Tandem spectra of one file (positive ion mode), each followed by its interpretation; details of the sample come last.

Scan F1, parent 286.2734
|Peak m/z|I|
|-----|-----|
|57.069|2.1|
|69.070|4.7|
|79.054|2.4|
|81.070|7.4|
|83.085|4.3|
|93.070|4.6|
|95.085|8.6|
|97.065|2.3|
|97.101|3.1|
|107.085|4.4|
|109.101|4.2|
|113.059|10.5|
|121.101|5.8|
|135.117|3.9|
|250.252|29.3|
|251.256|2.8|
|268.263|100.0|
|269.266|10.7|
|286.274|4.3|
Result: Likely formula C17H35NO2 ([M+H]+, ion C17H36NO2+). Confidence 0.96. Observed at 308 s.

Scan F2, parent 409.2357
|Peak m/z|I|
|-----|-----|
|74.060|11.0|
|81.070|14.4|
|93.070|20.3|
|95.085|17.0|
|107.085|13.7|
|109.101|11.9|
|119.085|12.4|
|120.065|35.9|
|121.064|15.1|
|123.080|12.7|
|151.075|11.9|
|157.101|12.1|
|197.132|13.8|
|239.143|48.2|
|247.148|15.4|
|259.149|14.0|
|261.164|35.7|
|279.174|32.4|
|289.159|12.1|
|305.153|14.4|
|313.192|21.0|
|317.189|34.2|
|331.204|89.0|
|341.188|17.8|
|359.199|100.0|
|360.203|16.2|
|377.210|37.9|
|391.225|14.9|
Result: Tentative composition C26H33O4+. Confidence 0.59. Observed at 308 s.

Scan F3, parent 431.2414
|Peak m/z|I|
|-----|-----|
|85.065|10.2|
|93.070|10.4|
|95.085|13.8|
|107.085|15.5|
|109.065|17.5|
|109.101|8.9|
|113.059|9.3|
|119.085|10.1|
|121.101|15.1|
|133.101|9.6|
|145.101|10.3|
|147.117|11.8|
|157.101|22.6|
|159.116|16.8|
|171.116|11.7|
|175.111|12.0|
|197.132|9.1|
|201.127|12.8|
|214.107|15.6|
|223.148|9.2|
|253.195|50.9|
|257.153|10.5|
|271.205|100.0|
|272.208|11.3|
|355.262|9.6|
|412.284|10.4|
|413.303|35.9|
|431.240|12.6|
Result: Tentative composition C25H35O6+. Another ion of the same compound would help confirm this. Confidence 0.80. Observed at 311 s.

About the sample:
Organism or sample type: Alternaria
Instrument: Q Exactive
Sample metadata: method: C18 reverse phase, positive ESI, Q Exactive; material: fungal culture extract; time: 3 weeks; extract: ethyl acetate
Study: Chemical and Genetic Fungal Diversity
Keywords: LCMS, ALTERNARIA
